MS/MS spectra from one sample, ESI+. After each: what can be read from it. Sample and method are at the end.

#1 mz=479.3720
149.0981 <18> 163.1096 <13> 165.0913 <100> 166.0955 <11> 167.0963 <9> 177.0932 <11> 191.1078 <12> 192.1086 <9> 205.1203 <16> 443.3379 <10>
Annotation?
Tentative composition C29H51O5+. It comes off at 4.6 min.
Ranked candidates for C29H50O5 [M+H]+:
Cc1c(C)c2c(c(C)c1O)CCC(C)(CCCC(CO)CCCC(CO)CCCC(C)CO)O2: 0.15
Cc1c(C)c2c(c(C)c1O)CCC(C)(CCCC(C)CCCC(C)(O)CCC(O)C(C)(C)O)O2: 0.14
CCC(O)C(O)CCC(C)(O)CCCC(C)CCCC1(C)CCc2c(C)c(O)c(C)c(C)c2O1: 0.06
Cc1c(C)c2c(c(C)c1O)CCC(C)(CCCC(C)CCCC(C)(O)CCCC(C)(O)CO)O2 (in silico): 0.03
something else: 0.62

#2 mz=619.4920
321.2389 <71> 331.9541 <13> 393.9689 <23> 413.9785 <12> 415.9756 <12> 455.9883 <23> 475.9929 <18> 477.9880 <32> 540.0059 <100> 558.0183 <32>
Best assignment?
Tentative composition C36H68NaO6+. A better scan would help confirm this. Much of the strong signal is not assigned to this ion. It comes off at 4.7 min.

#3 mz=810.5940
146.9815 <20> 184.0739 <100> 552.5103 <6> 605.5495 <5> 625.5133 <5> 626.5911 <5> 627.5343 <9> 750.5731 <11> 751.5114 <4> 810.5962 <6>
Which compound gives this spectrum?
Assigned ions: 627.5343 C41H71O4+, 184.0739 C5H15NO4P+. Probably PC 38:4, C46H84NO8P, as [M+H]+. It comes off at 5.0 min.

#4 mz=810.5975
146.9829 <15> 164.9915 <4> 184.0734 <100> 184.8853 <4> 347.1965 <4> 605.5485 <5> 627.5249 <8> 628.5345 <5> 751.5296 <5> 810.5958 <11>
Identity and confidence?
Probably PC 38:4, C46H84NO8P, as [M+H]+. It comes off at 5.0 min.

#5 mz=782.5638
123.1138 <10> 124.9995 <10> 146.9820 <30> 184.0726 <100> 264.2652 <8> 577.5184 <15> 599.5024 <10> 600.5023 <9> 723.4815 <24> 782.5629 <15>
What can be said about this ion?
Tentative composition C44H81NO8P+. It comes off at 5.1 min.

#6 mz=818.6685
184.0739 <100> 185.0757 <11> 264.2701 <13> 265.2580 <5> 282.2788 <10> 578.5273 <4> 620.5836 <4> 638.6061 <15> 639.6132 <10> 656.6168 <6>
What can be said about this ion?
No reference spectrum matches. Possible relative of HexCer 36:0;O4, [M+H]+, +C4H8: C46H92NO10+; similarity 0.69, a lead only. No confident formula. Mass differences fit C6H12O6 to 638.6061. It comes off at 5.1 min.

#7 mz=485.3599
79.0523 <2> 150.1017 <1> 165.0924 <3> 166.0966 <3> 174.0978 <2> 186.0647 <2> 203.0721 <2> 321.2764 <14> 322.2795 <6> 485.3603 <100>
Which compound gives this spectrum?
Tentative composition C29H50NaO4+. Another ion of the same compound would help confirm this. It comes off at 5.5 min.

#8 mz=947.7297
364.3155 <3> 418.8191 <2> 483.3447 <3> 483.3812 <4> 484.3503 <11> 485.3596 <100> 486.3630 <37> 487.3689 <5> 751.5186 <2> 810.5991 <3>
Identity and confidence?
Tentative composition C58H100NaO8+. Another ion of the same compound would help confirm this. It comes off at 5.6 min.

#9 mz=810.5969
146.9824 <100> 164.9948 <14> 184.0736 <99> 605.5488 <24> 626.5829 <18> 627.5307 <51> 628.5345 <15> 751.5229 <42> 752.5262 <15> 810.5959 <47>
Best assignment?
Composition C46H85NO8P+; not identified further. Class: Glycerophospholipids. A better scan would help confirm this. It comes off at 5.6 min.

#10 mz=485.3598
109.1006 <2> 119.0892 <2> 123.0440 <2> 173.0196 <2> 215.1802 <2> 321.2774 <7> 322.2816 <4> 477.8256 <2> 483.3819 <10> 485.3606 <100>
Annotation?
Tentative composition C29H50NaO4+. Another ion of the same compound would help confirm this. It comes off at 5.7 min.

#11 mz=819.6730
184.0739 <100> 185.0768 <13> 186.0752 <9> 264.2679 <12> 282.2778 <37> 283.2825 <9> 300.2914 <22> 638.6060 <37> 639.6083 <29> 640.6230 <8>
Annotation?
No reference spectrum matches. No confident formula. Mass differences fit C6H12O6 to 639.6083. It comes off at 5.8 min.

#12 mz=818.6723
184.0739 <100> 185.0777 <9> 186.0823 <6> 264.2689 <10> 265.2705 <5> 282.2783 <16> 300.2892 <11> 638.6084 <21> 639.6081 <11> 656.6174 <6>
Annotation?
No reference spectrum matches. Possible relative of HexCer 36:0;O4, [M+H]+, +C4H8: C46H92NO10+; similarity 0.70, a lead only. No confident formula. Mass differences fit C6H12O6 to 638.6084. It comes off at 6.0 min.

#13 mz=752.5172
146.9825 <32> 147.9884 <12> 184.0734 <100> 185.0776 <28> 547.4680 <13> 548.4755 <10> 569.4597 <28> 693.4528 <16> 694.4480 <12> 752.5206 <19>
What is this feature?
Fragment formulas: 693.4528 C39H66O8P+, 184.0734 C5H15NO4P+. Tentative composition C42H75NO8P+. It comes off at 6.0 min.

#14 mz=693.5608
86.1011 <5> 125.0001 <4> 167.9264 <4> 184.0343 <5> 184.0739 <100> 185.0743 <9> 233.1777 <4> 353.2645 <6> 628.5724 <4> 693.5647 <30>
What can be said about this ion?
Probably PC O-30:0, C38H78NO7P, as [M+H]+. What was isolated is the M+1 isotope of that ion. It comes off at 6.4 min.

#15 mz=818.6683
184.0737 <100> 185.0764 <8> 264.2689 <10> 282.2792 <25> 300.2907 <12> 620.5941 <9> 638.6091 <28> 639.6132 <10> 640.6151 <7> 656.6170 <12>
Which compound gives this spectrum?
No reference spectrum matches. No confident formula. Mass differences fit C6H10O5 to 656.6170, C6H12O6 to 638.6091. It comes off at 6.5 min.

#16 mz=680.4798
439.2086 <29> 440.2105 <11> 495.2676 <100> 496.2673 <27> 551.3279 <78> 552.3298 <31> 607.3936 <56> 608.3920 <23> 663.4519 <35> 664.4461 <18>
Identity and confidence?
Tentative composition C42H67NO4P+. It comes off at 6.6 min.

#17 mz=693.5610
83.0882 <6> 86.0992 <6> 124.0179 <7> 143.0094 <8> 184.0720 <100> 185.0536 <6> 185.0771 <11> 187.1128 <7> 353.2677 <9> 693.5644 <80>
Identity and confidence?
A weak lead: PC O-30:0, C38H78NO7P, [M+H]+. What was isolated is the M+1 isotope of that ion. It comes off at 6.6 min.

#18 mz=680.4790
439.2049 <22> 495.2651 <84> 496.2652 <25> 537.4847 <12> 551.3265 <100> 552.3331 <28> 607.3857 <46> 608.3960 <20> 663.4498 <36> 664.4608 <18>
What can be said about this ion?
Fragments: 663.4498 C42H64O4P+, 551.3265 C34H48O4P+, 495.2651 C30H40O4P+. Tentative composition C42H67NO4P+. It comes off at 6.7 min.

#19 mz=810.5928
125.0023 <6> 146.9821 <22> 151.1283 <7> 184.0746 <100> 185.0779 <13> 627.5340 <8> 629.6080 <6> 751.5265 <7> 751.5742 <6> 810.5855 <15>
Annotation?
Probably PC 38:4, C46H84NO8P, as [M+H]+. A better scan would help confirm this. It comes off at 6.7 min.

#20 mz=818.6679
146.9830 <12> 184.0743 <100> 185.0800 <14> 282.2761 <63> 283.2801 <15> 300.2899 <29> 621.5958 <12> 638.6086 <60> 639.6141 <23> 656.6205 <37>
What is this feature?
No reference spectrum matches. No confident formula. Mass differences fit C6H10O5 to 656.6205, C6H12O6 to 638.6086. It comes off at 6.8 min.

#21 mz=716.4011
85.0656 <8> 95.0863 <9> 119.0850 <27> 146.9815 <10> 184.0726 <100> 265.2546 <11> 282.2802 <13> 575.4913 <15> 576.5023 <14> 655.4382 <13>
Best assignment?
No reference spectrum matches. No confident formula. Fragments with one fitting formula: 95.0863 C7H11+, 85.0656 C5H9O+. It comes off at 6.9 min.

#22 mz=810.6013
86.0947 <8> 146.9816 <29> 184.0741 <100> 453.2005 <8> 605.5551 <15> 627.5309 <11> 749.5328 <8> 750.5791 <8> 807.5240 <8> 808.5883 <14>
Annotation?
Probably PC 38:4, C46H84NO8P, as [M+H]+. It comes off at 6.9 min.

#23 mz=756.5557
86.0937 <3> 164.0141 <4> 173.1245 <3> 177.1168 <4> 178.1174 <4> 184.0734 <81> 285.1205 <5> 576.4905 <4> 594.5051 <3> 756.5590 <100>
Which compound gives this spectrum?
Ion C42H79NO8P+, likely [M+H]+ of C42H78NO8P; structure open. Class: Glycerophospholipids. It comes off at 7.0 min.

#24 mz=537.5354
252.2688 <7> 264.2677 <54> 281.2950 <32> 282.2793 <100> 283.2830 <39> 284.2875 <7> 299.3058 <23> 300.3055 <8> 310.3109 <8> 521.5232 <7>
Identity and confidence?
Tentatively N-[2-(hexadecanoylamino)ethyl]hexadecanamide, CCCCCCCCCCCCCCCC(=O)NCCNC(=O)CCCCCCCCCCCCCCC or a related isomer (C34H68N2O2, [M+H]+). A better scan would help confirm this. It comes off at 7.4 min.
Ranked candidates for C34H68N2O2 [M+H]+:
N-[2-(hexadecanoylamino)ethyl]hexadecanamide, CCCCCCCCCCCCCCCC(=O)NCCNC(=O)CCCCCCCCCCCCCCC: 0.70
something else: 0.30

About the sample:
Organism or sample type: Mus musculus
Acquired on: impact
Study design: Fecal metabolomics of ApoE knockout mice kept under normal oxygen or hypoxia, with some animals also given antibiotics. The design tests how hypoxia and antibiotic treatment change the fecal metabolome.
Material: feces
Genotype: ApoE knockout
Project: ApoE-Knockout Mice Hypoxia Antibiotics
